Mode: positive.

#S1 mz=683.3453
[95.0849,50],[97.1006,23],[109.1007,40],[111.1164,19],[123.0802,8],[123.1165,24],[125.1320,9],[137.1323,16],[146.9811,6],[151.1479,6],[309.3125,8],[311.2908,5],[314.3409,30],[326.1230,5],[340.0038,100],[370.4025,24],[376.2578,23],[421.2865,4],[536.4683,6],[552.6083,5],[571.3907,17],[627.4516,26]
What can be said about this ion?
Fragments with one fitting formula: 151.1479 C11H19+, 137.1323 C10H17+, 125.1320 C9H17+, 123.1165 C9H15+, 123.0802 C8H11O+, 111.1164 C8H15+, 109.1007 C8H13+, 97.1006 C7H13+, 95.0849 C7H11+. RT = 3495 s

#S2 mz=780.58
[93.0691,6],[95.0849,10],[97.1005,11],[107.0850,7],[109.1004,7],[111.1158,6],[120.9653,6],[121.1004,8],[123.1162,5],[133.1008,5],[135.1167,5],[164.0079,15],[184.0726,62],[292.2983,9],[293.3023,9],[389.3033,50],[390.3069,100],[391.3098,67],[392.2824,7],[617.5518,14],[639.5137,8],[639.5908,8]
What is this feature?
Fragments with one fitting formula: 135.1167 C10H15+, 133.1008 C10H13+, 123.1162 C9H15+, 121.1004 C9H13+, 111.1158 C8H15+, 109.1004 C8H13+, 107.0850 C8H11+, 97.1005 C7H13+, 95.0849 C7H11+, 93.0691 C7H9+. RT = 3494 s

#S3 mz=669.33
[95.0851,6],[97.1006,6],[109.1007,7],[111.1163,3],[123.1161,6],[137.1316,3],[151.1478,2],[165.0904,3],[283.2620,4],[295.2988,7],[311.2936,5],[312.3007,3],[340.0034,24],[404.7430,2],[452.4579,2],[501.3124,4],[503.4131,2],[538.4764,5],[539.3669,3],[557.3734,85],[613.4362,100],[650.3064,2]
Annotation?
Fragments with one fitting formula: 123.1161 C9H15+, 109.1007 C8H13+, 97.1006 C7H13+, 95.0851 C7H11+. RT = 3525 s

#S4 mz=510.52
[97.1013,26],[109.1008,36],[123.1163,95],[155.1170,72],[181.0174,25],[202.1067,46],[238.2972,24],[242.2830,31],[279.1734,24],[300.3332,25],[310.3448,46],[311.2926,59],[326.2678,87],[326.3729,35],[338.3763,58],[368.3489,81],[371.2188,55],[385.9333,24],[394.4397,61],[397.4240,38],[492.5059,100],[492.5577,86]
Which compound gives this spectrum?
Fragments with one fitting formula: 123.1163 C9H15+, 109.1008 C8H13+, 97.1013 C7H13+. RT = 3603 s

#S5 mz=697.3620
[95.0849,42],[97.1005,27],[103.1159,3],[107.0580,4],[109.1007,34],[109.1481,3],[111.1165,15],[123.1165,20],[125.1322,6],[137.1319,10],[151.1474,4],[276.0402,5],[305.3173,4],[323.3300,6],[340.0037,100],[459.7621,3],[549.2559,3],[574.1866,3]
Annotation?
Fragments with one fitting formula: 137.1319 C10H17+, 125.1322 C9H17+, 123.1165 C9H15+, 111.1165 C8H15+, 109.1007 C8H13+, 97.1005 C7H13+, 95.0849 C7H11+. RT = 3576 s

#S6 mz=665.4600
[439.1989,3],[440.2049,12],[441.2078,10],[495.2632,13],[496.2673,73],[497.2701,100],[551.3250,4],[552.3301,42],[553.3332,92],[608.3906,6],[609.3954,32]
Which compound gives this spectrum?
Tentative composition C42H64O4P+. What was isolated is the M+2 isotope of that ion. RT = 3605 s

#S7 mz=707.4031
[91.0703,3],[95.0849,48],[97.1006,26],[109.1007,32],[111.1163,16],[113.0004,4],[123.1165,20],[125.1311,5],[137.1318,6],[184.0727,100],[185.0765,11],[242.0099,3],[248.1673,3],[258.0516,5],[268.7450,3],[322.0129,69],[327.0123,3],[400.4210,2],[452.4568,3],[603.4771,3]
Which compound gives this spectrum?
Fragments with one fitting formula: 137.1318 C10H17+, 123.1165 C9H15+, 111.1163 C8H15+, 109.1007 C8H13+, 97.1006 C7H13+, 95.0849 C7H11+. RT = 3514 s

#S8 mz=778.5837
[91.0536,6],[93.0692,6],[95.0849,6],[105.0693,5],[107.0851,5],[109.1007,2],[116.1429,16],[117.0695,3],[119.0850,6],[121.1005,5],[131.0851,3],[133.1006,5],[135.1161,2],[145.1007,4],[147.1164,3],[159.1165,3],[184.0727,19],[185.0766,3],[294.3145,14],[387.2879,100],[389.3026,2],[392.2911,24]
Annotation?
Fragments with one fitting formula: 121.1005 C9H13+, 119.0850 C9H11+, 116.1429 C7H18N+, 95.0849 C7H11+, 93.0692 C7H9+, 91.0536 C7H7+. RT = 3589 s

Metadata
Species: Homo sapiens
Mass spectrometer: LTQ Orbitrap Velos
Time: 12 h
Extract: MPLEx chloroform phase (lipids)
Treatment: mock infection
Material: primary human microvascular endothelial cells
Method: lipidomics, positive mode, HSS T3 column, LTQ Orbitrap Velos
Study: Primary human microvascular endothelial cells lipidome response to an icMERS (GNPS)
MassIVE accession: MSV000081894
